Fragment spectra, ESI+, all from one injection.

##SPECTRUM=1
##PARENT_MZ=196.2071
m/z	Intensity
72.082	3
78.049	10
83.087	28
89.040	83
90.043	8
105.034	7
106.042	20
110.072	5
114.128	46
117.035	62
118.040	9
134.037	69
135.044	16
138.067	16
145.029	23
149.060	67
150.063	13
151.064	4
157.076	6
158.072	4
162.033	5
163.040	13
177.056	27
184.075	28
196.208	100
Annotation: Low-mass fragments fit 114.128 C7H16N+, 83.087 C6H11+. No confident formula. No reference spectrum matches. RT = 175 s

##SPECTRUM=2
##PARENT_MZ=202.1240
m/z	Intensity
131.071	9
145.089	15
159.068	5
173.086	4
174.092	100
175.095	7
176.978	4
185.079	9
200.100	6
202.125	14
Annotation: Ion formula probably C13H16NO+. The call may need more than this one scan. (p = 0.81). RT = 178 s.
Chance of each structure for C13H15NO [M+H]+: 0.47 6-ethoxy-2,4-dimethylquinoline, CCOc1ccc2nc(C)cc(C)c2c1 | 0.53 other
Peak formulas, by exact mass: 145.089: C10H11N+• | 174.092: C11H12NO+ loss of C2H4 | 202.125: precursor

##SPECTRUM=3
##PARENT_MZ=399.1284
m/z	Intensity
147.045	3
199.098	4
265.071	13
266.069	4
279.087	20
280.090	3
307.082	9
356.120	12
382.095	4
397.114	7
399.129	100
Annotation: [M+Na]+ of C17H20N4O6; probably Riboflavin, Cc1cc2nc3c(=O)[nH]c(=O)nc-3n(CC(O)C(O)C(O)CO)c2cc1C or a near isomer. Class: Pteridines and derivatives. (p = 0.88). RT = 158 s.
Chance of each structure for C17H20N4O6 [M+Na]+: 0.45 Riboflavin, Cc1cc2nc3c(=O)[nH]c(=O)nc-3n(CC(O)C(O)C(O)CO)c2cc1C | 0.13 Cc1cc(CC(O)C(O)C(O)CO)c2nc3[nH]c(=O)[nH]c(=O)c3nc2c1C | 0.12 Cc1cc2nc(-c3nnco3)c(=O)n(CC(O)C(O)C(O)CO)c2cc1C | 0.04 Cc1ccc2c(nc3c(=O)[nH]c(=O)nc-3n2CC(O)C(O)C(O)CO)c1C | 0.26 other
Peak formulas, by exact mass: 147.045: C9H7O2+ | 266.069: C12H12NO6+ | 307.082: C14H12N4NaO3+ loss of C3H8O3 | 399.129: precursor

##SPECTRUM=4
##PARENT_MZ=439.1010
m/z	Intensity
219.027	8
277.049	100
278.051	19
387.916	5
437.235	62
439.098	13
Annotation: Ion C21H20NaO9+, likely [M+Na]+ of C21H20O9; structure open. (p = 0.87). RT = 162 s.
Chance of each structure for C21H20O9 [M+Na]+: 0.10 Daidzin, O=c1c(-c2ccc(O)cc2)coc2cc(OC3OC(CO)C(O)C(O)C3O)ccc12 | 0.04 Cc1cc(O)c2c(c1)C(=O)c1cccc(OC3OC(CO)C(O)C(O)C3O)c1C2=O | 0.04 O=c1cc(-c2ccccc2)oc2cc(OC3OC(CO)C(O)C(O)C3O)cc(O)c12 | 0.82 other
Peak formulas, by exact mass: 219.027: C9H8NaO5+ | 277.049: C15H10NaO4+

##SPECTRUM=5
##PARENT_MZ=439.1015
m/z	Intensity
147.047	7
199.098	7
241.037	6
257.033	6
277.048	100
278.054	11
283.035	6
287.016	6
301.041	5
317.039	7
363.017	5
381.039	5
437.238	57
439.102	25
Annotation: Ion C21H20NaO9+, likely [M+Na]+ of C21H20O9; structure open. (p = 0.85). RT = 161 s.
Chance of each structure for C21H20O9 [M+Na]+: 0.10 Daidzin, O=c1c(-c2ccc(O)cc2)coc2cc(OC3OC(CO)C(O)C(O)C3O)ccc12 | 0.04 Cc1cc(O)c2c(c1)C(=O)c1cccc(OC3OC(CO)C(O)C(O)C3O)c1C2=O | 0.04 O=c1cc(-c2ccccc2)oc2cc(OC3OC(CO)C(O)C(O)C3O)cc(O)c12 | 0.82 other
Peak formulas, by exact mass: 199.098: C10H15O4+ | 241.037: C10H9O7+ | 277.048: C15H10NaO4+ | 439.102: precursor

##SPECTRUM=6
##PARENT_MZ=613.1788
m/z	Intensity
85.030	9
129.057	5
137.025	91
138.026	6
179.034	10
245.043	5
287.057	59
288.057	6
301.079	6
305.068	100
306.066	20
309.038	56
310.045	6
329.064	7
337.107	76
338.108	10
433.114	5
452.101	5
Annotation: Ion C27H33O16+, likely [M+H]+ of C27H32O16; structure open. (p = 0.78). RT = 150 s.
Peak formulas, by exact mass: 85.030: C4H5O2+ | 137.025: C7H5O3+ | 287.057: C15H11O6+ | 301.079: C9H17O11+ | 305.068: C15H13O7+ | 433.114: C21H21O10+

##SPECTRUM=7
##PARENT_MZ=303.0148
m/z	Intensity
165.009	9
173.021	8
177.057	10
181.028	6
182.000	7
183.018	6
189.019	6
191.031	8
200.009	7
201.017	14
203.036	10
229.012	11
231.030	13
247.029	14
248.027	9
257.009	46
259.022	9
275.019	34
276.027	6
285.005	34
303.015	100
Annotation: Mass differences fit H2O to 285.005, CO to 275.019, CH2O2 to 257.009. No confident formula. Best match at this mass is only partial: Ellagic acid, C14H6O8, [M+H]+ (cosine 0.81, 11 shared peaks). RT = 174 s

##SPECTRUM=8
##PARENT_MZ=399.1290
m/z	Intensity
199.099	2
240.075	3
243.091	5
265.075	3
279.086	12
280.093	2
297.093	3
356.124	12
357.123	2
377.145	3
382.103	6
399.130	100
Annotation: [M+Na]+ of C17H20N4O6, probably Riboflavin, Cc1cc2nc3c(=O)[nH]c(=O)nc-3n(CC(O)C(O)C(O)CO)c2cc1C. Class: Pteridines and derivatives. (p = 0.72). RT = 153 s.
Chance of each structure for C17H20N4O6 [M+Na]+: 0.72 Riboflavin, Cc1cc2nc3c(=O)[nH]c(=O)nc-3n(CC(O)C(O)C(O)CO)c2cc1C | 0.07 Cc1cc2nc(-c3nnco3)c(=O)n(CC(O)C(O)C(O)CO)c2cc1C | 0.05 Cc1cc(CC(O)C(O)C(O)CO)c2nc3[nH]c(=O)[nH]c(=O)c3nc2c1C | 0.16 other
Peak formulas, by exact mass: 240.075: C11H11N3NaO2+ | 265.075: C14H9N4O2+ | 297.093: C10H16N3NaO6+• | 356.124: C16H19N3NaO5+ loss of HNCO | 357.123: C17H17N4O5+ loss of H3NaO | 382.103: C17H17N3NaO6+ loss of NH3 | 399.130: precursor

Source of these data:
Instrument: impact HD
Material: mixture of 33 dietary reference standards
Run type: standard
Project: Mixture of 33 substrates commonly found in diet - Stability test
MassIVE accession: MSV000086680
